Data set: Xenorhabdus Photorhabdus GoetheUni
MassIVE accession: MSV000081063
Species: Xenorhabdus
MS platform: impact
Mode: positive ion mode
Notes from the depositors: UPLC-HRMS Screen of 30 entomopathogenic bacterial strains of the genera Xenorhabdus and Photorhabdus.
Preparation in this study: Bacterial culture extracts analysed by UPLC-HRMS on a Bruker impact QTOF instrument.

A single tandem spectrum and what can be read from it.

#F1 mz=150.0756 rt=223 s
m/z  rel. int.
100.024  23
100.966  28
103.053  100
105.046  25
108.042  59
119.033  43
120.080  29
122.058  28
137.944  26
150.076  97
Best ion formula, uncertain: C6H8N5+. A better scan would help confirm this. Some main peaks are unassigned, so the spectrum may be mixed.
